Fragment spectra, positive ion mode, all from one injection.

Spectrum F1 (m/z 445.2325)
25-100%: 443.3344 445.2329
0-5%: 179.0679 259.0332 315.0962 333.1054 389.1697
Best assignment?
Tentative composition C20H39NaO7P+. Much of the strong signal is not assigned to this ion. RT 6.7 min.

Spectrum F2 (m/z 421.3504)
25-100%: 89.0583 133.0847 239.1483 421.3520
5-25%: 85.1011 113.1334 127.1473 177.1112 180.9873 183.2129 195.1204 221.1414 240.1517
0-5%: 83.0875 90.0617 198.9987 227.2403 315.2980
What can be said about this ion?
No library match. No formula scored well. By mass alone: 127.1473 C9H19+, 85.1011 C6H13+. RT 6.8 min.

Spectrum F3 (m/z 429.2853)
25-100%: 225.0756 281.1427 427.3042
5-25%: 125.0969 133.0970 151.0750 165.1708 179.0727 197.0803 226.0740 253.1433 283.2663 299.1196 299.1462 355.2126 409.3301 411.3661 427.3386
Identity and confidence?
Likely formula C23H40O7 ([M+H]+, ion C23H41O7+). A better scan would help confirm this. Confidence 0.87. RT 7.0 min.
Annotated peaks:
- m/z 125.0969 C8H13O+
- m/z 151.0750 C9H11O2+
- m/z 197.0803 C10H13O4+
- m/z 225.0756 C11H13O5+
- m/z 253.1433 C14H21O4+
- m/z 355.2126 C19H31O6+

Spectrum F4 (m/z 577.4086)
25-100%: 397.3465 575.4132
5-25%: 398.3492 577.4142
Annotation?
Tentative composition C34H57O7+. A better scan would help confirm this. Much of the strong signal is not assigned to this ion. RT 6.9 min.

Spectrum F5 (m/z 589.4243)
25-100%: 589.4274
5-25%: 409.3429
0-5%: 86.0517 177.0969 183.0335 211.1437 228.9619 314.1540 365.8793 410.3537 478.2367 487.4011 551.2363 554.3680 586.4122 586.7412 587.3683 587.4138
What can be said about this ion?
Tentative composition C39H57O4+. A better scan would help confirm this. RT 7.0 min.

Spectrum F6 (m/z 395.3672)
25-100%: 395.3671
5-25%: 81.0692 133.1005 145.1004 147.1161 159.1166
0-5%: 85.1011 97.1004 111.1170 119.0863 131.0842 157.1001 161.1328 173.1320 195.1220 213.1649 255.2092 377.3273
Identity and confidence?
Tentative composition C29H47+. Likely class: Steroids and steroid derivatives. Confidence 0.88. RT 6.9 min.
Chance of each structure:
- Ikshusterol, CCC(CCC(C)C1CCC2C3C(O)C=C4CC(O)CCC4(C)C3CCC12C)C(C)C as [M+H-2H2O]+: 0.19
- Stigmast-4-ene-3,6-diol, CCC(CCC(C)C1CCC2C3CC(O)C4=CC(O)CCC4(C)C3CCC12C)C(C)C as [M+H-2H2O]+: 0.04
- CCC(CCC(C)C1CCC2C3C=CC4=CC=CCC4(C)C3CCC12C)C(C)C as [M+H]+: 0.04
- something else: 0.73
Annotated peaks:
- m/z 81.0692 C6H9+
- m/z 85.1011 C6H13+
- m/z 97.1004 C7H13+
- m/z 111.1170 C8H15+
- m/z 119.0863 C9H11+
- m/z 133.1005 C10H13+
- m/z 145.1004 C11H13+
- m/z 147.1161 C11H15+
- m/z 157.1001 C12H13+
- m/z 159.1166 C12H15+
- m/z 161.1328 C12H17+
- m/z 173.1320 C13H17+
- m/z 255.2092 C19H27+
- m/z 395.3671 precursor

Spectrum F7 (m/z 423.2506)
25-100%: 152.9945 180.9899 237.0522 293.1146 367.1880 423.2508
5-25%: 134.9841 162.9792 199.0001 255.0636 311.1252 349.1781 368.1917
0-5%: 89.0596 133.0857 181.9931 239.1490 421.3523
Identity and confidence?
Likely dibutyl 2-dibutoxyphosphorylbutanedioate, CCCCOC(=O)CC(C(=O)OCCCC)P(=O)(OCCCC)OCCCC (C20H39O7P, [M+H]+). Confidence 0.76. RT 6.6 min.
Chance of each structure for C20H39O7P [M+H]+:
- dibutyl 2-dibutoxyphosphorylbutanedioate, CCCCOC(=O)CC(C(=O)OCCCC)P(=O)(OCCCC)OCCCC: 0.76
- something else: 0.24
Annotated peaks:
- m/z 89.0596 C4H9O2+
- m/z 133.0857 C6H13O3+
- m/z 134.9841 C3H4O4P+
- m/z 152.9945 C3H6O5P+
- m/z 162.9792 C4H4O5P+
- m/z 180.9899 C4H6O6P+
- m/z 199.0001 C4H8O7P+
- m/z 237.0522 C8H14O6P+
- m/z 255.0636 C8H16O7P+
- m/z 293.1146 C12H22O6P+
- m/z 311.1252 C12H24O7P+
- m/z 349.1781 C16H30O6P+
- m/z 367.1880 C16H32O7P+
- m/z 423.2508 precursor

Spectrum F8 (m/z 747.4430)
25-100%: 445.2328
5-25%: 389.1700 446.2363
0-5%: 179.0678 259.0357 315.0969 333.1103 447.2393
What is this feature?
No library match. Ranked ion formulas (unconfirmed): C40H63N2O11+ (score 0.09, explains 94%). RT 6.6 min.

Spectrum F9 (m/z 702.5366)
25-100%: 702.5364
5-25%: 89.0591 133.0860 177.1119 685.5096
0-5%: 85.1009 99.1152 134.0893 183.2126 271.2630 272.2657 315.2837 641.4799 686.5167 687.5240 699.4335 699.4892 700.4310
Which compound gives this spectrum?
[M+NH4]+ of C35H72O12; a weak lead is CCCCCCCCCCCCCOCCOCCOCCOCCOCCOCCOCCOCCOCCOCCOCCO or something close to it. Likely class: Organooxygen compounds. Confidence 0.51. RT 6.7 min.
Chance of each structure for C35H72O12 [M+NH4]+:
- CCCCCCCCCCCCCOCCOCCOCCOCCOCCOCCOCCOCCOCCOCCOCCO: 0.41
- CC(C)CCCCCCCCCCOCCOCCOCCOCCOCCOCCOCCOCCOCCOCCOCCO: 0.07
- something else: 0.52
Annotated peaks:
- m/z 85.1009 C6H13+
- m/z 89.0591 C4H9O2+
- m/z 133.0860 C6H13O3+
- m/z 177.1119 C8H17O4+
- m/z 271.2630 C17H35O2+
- m/z 641.4799 C33H69O11+
- m/z 685.5096 C35H73O12+
- m/z 702.5364 precursor

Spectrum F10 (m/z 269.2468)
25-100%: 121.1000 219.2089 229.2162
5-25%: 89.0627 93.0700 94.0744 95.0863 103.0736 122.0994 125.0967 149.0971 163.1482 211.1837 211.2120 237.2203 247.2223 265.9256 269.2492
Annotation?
Tentative composition C17H33O2+. Confidence 0.84. RT 6.9 min.
Annotated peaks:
- m/z 93.0700 C7H9+
- m/z 95.0863 C7H11+
- m/z 125.0967 C8H13O+
- m/z 229.2162 C14H29O2+
- m/z 237.2203 C16H29O+
- m/z 269.2492 precursor

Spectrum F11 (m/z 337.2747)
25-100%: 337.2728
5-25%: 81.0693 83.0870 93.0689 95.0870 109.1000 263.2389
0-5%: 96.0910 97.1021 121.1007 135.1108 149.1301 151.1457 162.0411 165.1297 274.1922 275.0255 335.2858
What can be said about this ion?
The ion is C21H37O3+. RT 6.7 min.

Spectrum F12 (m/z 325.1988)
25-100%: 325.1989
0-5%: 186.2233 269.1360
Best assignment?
Tentatively dibutyl 2-butoxybutanedioate, CCCCOC(=O)CC(OCCCC)C(=O)OCCCC (C16H30O5, [M+Na]+). This ion alone may not settle the call. Confidence 0.67. RT 6.6 min.
Annotated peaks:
- m/z 269.1360 C12H22NaO5+
- m/z 325.1989 precursor

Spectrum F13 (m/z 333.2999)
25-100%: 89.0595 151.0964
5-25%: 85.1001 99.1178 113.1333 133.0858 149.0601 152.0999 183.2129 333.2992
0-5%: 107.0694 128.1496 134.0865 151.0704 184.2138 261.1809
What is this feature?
Likely formula C19H40O4 ([M+H]+, ion C19H41O4+). Likely class: Organooxygen compounds. A better scan would help confirm this. Confidence 0.88. RT 6.7 min.
Chance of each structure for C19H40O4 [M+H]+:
- 2-[2-(2-tridecoxyethoxy)ethoxy]ethanol, CCCCCCCCCCCCCOCCOCCOCCO: 0.41
- 2-[2-[2-(11-methyldodecoxy)ethoxy]ethoxy]ethanol, CC(C)CCCCCCCCCCOCCOCCOCCO: 0.04
- something else: 0.55
Annotated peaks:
- m/z 85.1001 C6H13+
- m/z 113.1333 C8H17+
- m/z 151.0964 C6H15O4+
- m/z 333.2992 precursor

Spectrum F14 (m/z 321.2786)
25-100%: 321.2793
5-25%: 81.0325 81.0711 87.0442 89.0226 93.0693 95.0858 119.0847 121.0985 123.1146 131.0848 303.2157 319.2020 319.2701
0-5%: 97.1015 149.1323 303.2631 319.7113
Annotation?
The ion is C21H37O2+. RT 6.7 min.

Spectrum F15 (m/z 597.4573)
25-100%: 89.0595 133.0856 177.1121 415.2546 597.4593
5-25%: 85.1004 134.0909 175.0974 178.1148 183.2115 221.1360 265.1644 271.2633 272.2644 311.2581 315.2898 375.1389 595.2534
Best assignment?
Likely formula C31H64O10 ([M+H]+, ion C31H65O10+). Likely class: Organooxygen compounds. Confidence 0.81. RT 6.7 min.
Chance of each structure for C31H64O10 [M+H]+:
- CCCCCCCCCCCCCOCCOCCOCCOCCOCCOCCOCCOCCOCCO: 0.35
- CCCCCCCCCCC(C)COCCOCCOCCOCCOCCOCCOCCOCCOCCO: 0.04
- CC(C)CCCCCCCCCCOCCOCCOCCOCCOCCOCCOCCOCCOCCO: 0.04
- CCCCCCCC(CCCCC)OCCOCCOCCOCCOCCOCCOCCOCCOCCO: 0.03
- something else: 0.54
Annotated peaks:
- m/z 85.1004 C6H13+
- m/z 89.0595 C4H9O2+
- m/z 133.0856 C6H13O3+
- m/z 177.1121 C8H17O4+
- m/z 183.2115 C13H27+
- m/z 265.1644 C12H25O6+
- m/z 271.2633 C17H35O2+
- m/z 311.2581 C19H35O3+
- m/z 315.2898 C19H39O3+
- m/z 415.2546 C18H39O10+
- m/z 597.4593 precursor

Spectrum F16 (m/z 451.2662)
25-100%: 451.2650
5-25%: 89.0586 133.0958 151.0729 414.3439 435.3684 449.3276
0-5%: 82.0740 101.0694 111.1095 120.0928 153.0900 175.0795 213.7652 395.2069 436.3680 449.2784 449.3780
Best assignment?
Tentative composition C23H40NaO7+. This ion alone may not settle the call. RT 7.0 min.

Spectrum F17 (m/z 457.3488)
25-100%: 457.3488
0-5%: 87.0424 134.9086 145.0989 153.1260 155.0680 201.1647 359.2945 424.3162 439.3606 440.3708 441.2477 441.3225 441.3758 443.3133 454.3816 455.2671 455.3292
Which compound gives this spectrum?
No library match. No formula scored well. RT 6.9 min.

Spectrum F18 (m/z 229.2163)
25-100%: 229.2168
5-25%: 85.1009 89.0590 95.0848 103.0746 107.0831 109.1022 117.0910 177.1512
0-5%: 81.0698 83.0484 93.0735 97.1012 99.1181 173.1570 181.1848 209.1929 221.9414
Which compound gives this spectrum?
The ion is C14H29O2+. Possibly formed in the source. RT 6.9 min.

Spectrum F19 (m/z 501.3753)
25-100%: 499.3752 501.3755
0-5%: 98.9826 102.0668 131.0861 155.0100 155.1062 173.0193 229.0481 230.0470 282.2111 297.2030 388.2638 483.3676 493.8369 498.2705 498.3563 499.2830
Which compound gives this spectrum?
Tentative composition C26H54NaO7+. This ion alone may not settle the call. RT 7.0 min.

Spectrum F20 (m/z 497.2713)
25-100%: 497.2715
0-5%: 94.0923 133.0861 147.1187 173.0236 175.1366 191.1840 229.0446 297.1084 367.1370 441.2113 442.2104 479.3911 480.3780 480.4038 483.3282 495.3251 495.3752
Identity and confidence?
Tentative composition C28H42NaO4S+. A better scan would help confirm this. RT 6.8 min.

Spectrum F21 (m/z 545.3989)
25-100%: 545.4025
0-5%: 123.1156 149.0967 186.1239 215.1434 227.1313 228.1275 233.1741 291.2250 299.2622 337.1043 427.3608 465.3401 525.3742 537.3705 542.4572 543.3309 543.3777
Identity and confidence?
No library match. No formula scored well. By mass alone: 149.0967 C10H13O+. RT 7.0 min.

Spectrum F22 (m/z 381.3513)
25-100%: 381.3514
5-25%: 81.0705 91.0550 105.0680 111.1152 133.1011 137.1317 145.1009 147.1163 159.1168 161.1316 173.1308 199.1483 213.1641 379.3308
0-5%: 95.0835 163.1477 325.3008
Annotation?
Tentative composition C28H45+. Confidence 0.60. RT 6.8 min.
Chance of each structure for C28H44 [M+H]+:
- C=C(CCC(C)C1CCC2C3CC=C4C=CCCC4(C)C3CCC12C)C(C)C: 0.14
- CC(C)C(C)CCC(C)C1CCC2C3C=CC4=CC=CCC4(C)C3CCC12C: 0.07
- CC=C(C)C1CCC2C3CCC4CC5(CCC4(C)C3=CCC12C)CC5(C)CC: 0.04
- something else: 0.75
Annotated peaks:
- m/z 81.0705 C6H9+
- m/z 91.0550 C7H7+
- m/z 133.1011 C10H13+
- m/z 137.1317 C10H17+
- m/z 145.1009 C11H13+
- m/z 147.1163 C11H15+
- m/z 159.1168 C12H15+
- m/z 161.1316 C12H17+
- m/z 163.1477 C12H19+
- m/z 199.1483 C15H19+
- m/z 213.1641 C16H21+
- m/z 381.3514 precursor

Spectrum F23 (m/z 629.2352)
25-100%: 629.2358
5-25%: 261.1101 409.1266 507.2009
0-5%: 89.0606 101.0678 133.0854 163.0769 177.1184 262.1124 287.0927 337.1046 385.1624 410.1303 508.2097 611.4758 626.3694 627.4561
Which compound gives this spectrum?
Tentative composition C34H38NaO10+. Confidence 0.65. RT 6.9 min.
Annotated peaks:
- m/z 261.1101 C13H18NaO4+
- m/z 508.2097 C29H32O8+•
- m/z 629.2358 precursor

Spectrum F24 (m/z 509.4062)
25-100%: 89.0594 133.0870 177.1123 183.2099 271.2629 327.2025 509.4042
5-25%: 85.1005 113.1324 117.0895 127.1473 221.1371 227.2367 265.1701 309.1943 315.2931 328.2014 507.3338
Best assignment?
Likely formula C27H56O8 ([M+H]+, ion C27H57O8+). Confidence 0.88. RT 6.8 min.
Chance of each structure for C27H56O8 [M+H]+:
- CCCCCCCCCCCCCOCCOCCOCCOCCOCCOCCOCCO: 0.27
- CC(C)CCCCCCCCCCOCCOCCOCCOCCOCCOCCOCCO: 0.11
- something else: 0.62
Annotated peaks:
- m/z 85.1005 C6H13+
- m/z 113.1324 C8H17+
- m/z 127.1473 C9H19+
- m/z 183.2099 C13H27+
- m/z 227.2367 C15H31O+
- m/z 271.2629 C17H35O2+
- m/z 327.2025 C14H31O8+
- m/z 509.4042 precursor

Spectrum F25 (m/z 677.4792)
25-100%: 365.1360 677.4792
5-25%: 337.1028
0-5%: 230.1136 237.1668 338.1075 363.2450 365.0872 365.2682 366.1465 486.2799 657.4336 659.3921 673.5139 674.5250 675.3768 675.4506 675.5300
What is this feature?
Tentative composition C34H70NaO11+. This ion alone may not settle the call. RT 6.9 min.

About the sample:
Source: Homo sapiens
MS platform: maXis
Preparation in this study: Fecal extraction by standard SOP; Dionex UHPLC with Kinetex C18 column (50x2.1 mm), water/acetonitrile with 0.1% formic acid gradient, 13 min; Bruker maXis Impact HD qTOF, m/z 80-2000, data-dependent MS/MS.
This injection: material: feces
Dataset: Danone fermentation study
